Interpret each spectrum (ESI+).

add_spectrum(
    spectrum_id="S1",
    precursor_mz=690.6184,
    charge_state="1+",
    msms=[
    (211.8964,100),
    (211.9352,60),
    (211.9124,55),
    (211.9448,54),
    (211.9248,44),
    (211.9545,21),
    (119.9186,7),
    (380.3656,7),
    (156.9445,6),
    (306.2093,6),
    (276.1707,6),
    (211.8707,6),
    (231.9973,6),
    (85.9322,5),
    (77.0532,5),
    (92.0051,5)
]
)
Reads as inorganic or metal-containing ion. Estimated probability 0.80. tR 22.8 min.

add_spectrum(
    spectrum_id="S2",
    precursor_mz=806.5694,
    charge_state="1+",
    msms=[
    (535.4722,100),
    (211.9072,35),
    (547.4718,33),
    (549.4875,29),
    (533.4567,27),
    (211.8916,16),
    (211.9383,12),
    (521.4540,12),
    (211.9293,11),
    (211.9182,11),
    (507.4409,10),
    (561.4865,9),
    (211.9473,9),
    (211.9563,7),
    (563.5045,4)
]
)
Best ion formula, uncertain: C46H81NO8P+. This scan alone may not settle the call. Estimated probability 0.71. tR 22.8 min.
Assigned peaks: 549.4875 = C35H65O4+; 547.4718 = C35H63O4+; 535.4722 = C34H63O4+; 533.4567 = C34H61O4+; 507.4409 = C32H59O4+

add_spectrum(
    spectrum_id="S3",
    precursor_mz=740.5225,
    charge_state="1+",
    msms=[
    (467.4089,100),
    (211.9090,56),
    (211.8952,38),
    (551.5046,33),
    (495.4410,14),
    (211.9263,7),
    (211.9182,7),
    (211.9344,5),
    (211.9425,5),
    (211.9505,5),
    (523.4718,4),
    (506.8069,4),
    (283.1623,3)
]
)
Best ion formula, uncertain: C41H75NO8P+. Estimated probability 0.54. tR 22.9 min.
Assigned peaks: 551.5046 = C35H67O4+; 523.4718 = C33H63O4+; 495.4410 = C31H59O4+; 467.4089 = C29H55O4+

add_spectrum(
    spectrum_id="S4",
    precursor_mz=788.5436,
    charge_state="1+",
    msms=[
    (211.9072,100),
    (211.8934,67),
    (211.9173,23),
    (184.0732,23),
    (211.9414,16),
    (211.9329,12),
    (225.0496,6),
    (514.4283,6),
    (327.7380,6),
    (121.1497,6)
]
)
Best ion formula, uncertain: C42H79NO10P+. Much of the strong signal is not assigned to this ion. tR 22.9 min.

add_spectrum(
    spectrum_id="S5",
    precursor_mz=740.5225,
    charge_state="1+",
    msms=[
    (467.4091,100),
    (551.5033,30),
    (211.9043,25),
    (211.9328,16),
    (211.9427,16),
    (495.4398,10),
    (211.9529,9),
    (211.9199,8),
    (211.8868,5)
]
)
Best ion formula, uncertain: C41H75NO8P+. Estimated probability 0.54. tR 23.1 min.
Assigned peaks: 551.5033 = C35H67O4+; 495.4398 = C31H59O4+; 467.4091 = C29H55O4+

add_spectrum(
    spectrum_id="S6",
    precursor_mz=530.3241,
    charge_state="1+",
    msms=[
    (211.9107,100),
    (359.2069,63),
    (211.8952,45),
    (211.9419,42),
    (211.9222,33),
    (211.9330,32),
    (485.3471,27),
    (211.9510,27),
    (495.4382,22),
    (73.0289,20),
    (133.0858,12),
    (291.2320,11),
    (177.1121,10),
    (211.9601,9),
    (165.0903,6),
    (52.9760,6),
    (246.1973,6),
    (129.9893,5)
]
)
Small ions: 133.0858 C6H13O3+, 73.0289 C3H5O2+. tR 23.1 min.

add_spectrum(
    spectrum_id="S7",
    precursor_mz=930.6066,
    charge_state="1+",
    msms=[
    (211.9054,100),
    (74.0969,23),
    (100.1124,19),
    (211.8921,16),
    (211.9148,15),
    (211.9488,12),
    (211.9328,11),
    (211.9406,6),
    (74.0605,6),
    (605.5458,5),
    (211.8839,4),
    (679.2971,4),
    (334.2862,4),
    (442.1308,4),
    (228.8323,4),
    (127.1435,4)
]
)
Small ions: 100.1124 C6H14N+, 74.0969 C4H12N+, 74.0605 C3H8NO+. tR 23.2 min.

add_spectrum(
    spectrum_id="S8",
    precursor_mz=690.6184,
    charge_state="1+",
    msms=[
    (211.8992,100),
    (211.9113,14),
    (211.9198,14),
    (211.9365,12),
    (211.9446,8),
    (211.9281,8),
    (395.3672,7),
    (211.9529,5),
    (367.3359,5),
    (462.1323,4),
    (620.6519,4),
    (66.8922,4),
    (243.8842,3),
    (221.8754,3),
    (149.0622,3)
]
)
Reads as inorganic or metal-containing ion. This scan alone may not settle the call. Estimated probability 0.78. tR 23.2 min.

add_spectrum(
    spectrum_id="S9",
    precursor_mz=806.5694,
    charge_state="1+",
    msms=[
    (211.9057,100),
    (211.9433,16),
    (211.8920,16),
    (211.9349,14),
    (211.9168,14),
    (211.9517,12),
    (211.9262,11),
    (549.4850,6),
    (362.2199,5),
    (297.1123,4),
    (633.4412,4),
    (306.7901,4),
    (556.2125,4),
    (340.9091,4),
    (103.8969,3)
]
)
Best ion formula, uncertain: C46H81NO8P+. Much of the strong signal is not assigned to this ion. tR 23.3 min.

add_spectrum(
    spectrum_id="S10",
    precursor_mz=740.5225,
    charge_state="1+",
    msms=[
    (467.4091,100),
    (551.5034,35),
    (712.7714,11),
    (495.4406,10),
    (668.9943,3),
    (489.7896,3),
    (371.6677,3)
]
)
Candidate ion formulas, none certain: C41H75NO8P+ (score 0.67, explains 51%). If right, neutral C41H74NO8P, [M+H]+. Assuming C41H75NO8P+: peaks explained: 551.5034 C35H67O4+, 495.4406 C31H59O4+, 467.4091 C29H55O4+. tR 23.3 min.

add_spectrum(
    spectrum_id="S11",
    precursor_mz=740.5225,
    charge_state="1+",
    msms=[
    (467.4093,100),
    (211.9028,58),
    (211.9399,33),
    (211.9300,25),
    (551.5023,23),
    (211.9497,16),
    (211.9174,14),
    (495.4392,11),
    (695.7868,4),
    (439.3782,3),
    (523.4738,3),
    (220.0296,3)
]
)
Best ion formula, uncertain: C41H75NO8P+. Much of the strong signal is not assigned to this ion. tR 23.3 min.

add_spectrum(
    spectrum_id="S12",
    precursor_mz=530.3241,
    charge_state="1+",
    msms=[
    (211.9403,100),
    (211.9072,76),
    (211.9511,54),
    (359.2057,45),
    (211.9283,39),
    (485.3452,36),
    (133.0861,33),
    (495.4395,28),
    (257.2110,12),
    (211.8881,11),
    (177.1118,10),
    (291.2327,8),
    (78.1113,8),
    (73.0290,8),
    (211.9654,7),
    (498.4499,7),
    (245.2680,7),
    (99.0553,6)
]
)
Small ions: 133.0861 C6H13O3+, 99.0553 C4H7N2O+. Commonly read as 133.0861 (polyethylene glycol unit), though other structures fit. tR 23.4 min.

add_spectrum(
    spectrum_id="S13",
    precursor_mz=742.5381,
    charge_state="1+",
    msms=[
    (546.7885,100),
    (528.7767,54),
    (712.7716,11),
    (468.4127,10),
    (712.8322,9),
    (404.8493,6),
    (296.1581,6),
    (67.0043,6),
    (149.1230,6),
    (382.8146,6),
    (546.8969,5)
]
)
Best ion formula, uncertain: C41H77NO8P+. This scan alone may not settle the call. Much of the strong signal is not assigned to this ion. tR 23.4 min.

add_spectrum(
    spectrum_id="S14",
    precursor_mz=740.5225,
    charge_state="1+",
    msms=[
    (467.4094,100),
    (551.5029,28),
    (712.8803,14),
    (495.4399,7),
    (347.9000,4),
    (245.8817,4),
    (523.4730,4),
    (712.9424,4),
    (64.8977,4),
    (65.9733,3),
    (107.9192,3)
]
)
Best ion formula, uncertain: C41H75NO8P+. This scan alone may not settle the call. Estimated probability 0.75. tR 23.4 min.
Assigned peaks: 551.5029 = C35H67O4+; 523.4730 = C33H63O4+; 495.4399 = C31H59O4+; 467.4094 = C29H55O4+

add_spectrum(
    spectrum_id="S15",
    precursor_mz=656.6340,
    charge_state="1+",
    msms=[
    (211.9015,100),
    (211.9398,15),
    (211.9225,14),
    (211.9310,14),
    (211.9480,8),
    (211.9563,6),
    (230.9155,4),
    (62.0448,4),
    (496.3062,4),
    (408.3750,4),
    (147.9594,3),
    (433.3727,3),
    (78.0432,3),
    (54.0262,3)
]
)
Reads as inorganic or metal-containing ion. Estimated probability 0.80. tR 23.4 min.

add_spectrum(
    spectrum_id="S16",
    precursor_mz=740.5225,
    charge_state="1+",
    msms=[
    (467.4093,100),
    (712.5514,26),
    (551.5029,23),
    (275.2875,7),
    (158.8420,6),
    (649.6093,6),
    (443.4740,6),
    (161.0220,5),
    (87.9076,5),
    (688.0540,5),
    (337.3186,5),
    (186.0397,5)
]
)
Best ion formula, uncertain: C41H75NO8P+. Estimated probability 0.68. tR 23.4 min.
Assigned peaks: 551.5029 = C35H67O4+; 467.4093 = C29H55O4+; 186.0397 = C7H8NO5+; 161.0220 = C2H10O6P+

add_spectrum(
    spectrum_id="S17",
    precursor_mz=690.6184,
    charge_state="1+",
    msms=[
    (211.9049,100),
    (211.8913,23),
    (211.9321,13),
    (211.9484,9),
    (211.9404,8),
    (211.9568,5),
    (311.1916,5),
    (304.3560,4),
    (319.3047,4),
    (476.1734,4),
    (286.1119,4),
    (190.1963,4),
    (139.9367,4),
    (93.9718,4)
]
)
Reads as inorganic or metal-containing ion. Estimated probability 0.80. tR 23.5 min.

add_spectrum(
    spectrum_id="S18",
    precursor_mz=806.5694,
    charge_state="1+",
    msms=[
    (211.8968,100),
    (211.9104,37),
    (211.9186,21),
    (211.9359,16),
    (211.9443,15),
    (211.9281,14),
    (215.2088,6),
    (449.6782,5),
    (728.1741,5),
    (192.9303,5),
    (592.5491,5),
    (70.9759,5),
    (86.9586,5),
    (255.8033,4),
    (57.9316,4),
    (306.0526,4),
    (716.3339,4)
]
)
Best ion formula, uncertain: C46H81NO8P+. Much of the strong signal is not assigned to this ion. tR 23.5 min.

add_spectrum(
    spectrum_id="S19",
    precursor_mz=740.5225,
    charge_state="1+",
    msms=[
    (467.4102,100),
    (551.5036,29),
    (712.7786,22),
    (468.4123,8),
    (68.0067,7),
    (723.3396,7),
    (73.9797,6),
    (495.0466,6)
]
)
Best ion formula, uncertain: C41H75NO8P+. Estimated probability 0.77. tR 23.5 min.
Assigned peaks: 551.5036 = C35H67O4+; 467.4102 = C29H55O4+

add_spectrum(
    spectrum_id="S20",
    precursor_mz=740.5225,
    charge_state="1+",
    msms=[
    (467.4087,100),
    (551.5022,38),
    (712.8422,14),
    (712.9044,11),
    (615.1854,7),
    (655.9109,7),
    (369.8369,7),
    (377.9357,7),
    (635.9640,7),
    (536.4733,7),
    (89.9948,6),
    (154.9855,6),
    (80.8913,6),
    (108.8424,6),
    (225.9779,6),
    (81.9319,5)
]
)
Best ion formula, uncertain: C41H75NO8P+. This scan alone may not settle the call. Estimated probability 0.75. tR 23.6 min.
Assigned peaks: 467.4087 = C29H55O4+

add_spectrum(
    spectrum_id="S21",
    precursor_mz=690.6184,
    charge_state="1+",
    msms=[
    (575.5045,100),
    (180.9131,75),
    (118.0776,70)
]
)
Reads as inorganic or metal-containing ion. This scan alone may not settle the call. Estimated probability 0.78. tR 23.7 min.

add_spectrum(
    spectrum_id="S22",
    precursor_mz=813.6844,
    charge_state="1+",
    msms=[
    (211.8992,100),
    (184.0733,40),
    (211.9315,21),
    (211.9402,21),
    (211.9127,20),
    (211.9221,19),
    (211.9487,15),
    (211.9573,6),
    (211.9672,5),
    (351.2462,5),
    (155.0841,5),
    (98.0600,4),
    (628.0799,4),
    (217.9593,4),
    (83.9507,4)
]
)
The ion is C47H94N2O6P+. Much of the strong signal is not assigned to this ion. tR 23.8 min.

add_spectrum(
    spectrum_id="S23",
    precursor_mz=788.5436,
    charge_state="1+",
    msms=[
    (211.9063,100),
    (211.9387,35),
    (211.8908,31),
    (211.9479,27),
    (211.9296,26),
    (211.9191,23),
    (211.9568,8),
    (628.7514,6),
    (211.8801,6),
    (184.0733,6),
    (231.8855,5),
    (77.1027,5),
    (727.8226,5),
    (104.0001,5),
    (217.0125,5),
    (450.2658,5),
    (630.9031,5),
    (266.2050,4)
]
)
Best ion formula, uncertain: C42H79NO10P+. Much of the strong signal is not assigned to this ion. tR 23.8 min.

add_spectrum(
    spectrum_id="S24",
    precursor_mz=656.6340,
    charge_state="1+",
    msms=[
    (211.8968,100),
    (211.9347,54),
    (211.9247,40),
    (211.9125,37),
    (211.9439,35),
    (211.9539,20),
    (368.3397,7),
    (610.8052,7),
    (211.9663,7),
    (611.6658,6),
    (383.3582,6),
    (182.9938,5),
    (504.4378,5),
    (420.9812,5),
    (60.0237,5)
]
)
Reads as inorganic or metal-containing ion. Estimated probability 0.80. tR 23.8 min.

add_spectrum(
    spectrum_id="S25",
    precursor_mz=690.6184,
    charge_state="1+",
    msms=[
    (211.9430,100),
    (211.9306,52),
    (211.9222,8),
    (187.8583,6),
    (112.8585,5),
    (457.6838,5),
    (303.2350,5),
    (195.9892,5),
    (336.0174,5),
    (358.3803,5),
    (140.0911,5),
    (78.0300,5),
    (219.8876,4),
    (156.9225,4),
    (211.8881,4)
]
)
Reads as inorganic or metal-containing ion. This scan alone may not settle the call. Estimated probability 0.78. tR 23.9 min.

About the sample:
Organism: Saccharomyces cerevisiae
Acquired on: Q Exactive
Method: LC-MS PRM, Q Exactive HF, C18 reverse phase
Material: yeast lipid extract spiked with target lipid standards
Data set: MetaboLights MTBLS1376 - GNPS LipidCreator workbench to probe the lipidomic landscape - Targeted lipidomics analysis of S. cerevisiae to determine true and false identification
